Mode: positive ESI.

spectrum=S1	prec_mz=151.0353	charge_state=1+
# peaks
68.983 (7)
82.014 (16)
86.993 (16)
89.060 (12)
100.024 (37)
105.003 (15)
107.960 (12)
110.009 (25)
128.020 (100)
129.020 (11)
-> Likely magnesium adduct ion: MgC5H7N2O2+. Confidence 0.79. RT = 1.3 min

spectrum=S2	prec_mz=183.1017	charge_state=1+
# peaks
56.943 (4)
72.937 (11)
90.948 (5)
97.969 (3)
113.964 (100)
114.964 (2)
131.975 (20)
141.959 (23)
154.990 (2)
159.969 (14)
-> Likely inorganic or metal-containing ion. Confidence 0.80. RT = 1.4 min

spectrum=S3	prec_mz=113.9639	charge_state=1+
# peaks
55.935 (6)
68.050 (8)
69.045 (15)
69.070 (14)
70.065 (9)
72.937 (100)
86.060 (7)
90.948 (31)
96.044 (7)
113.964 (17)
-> Likely iron adduct ion: FeC2H4NO+. Confidence 0.97. RT = 1.4 min

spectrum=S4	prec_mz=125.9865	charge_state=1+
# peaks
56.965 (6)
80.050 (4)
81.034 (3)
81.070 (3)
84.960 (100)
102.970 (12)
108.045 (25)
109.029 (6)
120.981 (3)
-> Likely calcium adduct ion: CaC3H4NO2+. Confidence 0.65. RT = 1.4 min

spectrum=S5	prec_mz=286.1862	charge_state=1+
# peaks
87.044 (100) <C4H7O2+>
88.047 (4)
111.117 (3)
131.071 (17) <C6H11O3+>
208.884 (7)
219.123 (20) <C10H19O5+ (loss of CH9NO2)>
226.894 (6)
236.878 (4)
237.134 (4)
264.873 (10)
-> Best ion formula, uncertain: C11H28NO7+. Confidence 0.71. RT = 1.4 min.
Chance of each structure for C11H24O7 [M+NH4]+: 0.15 COC(O)COCCOCCOCCOCCO; 0.85 something else

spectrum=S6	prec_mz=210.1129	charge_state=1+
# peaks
87.044 (15) <C4H7O2+>
96.044 (37) <C5H6NO+>
105.034 (58) <C7H5O+>
109.065 (16) <C7H9O+>
109.101 (15) <C8H13+>
137.097 (16) <C9H13O+ (loss of C2H3NO2)>
149.060 (100) <C9H9O2+ (loss of C2H7NO)>
151.039 (27) <C8H7O3+ (loss of C3H9N)>
192.102 (20) <C11H14NO2+ (loss of H2O)>
210.113 (78) <C11H16NO3+ (precursor)>
-> Tentatively N,N-bis(2-hydroxyethyl)benzamide, O=C(c1ccccc1)N(CCO)CCO (C11H15NO3, [M+H]+). Confidence 0.65. RT = 1.4 min.
Chance of each structure for C11H15NO3 [M+H]+: 0.65 N,N-bis(2-hydroxyethyl)benzamide, O=C(c1ccccc1)N(CCO)CCO; 0.04 1-(1-aminoethoxy)ethyl benzoate, CC(N)OC(C)OC(=O)c1ccccc1; 0.31 something else

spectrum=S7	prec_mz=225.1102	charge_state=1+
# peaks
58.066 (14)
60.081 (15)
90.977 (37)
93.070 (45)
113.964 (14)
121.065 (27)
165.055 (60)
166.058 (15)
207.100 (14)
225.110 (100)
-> Likely formula C10H18O4 ([M+Na]+, ion C10H18NaO4+). RT = 1.5 min

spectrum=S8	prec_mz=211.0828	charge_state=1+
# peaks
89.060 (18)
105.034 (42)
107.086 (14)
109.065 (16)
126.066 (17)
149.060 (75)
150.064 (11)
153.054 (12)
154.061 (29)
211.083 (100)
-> The ion is C8H11N4O3+. This scan alone may not settle the call. RT = 1.5 min

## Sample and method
Species: Homo sapiens
Mass spectrometer: Q Exactive
Study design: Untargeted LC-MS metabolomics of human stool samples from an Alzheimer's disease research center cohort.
This injection: material: stool
Title: U19 Stanford ADRC Samples
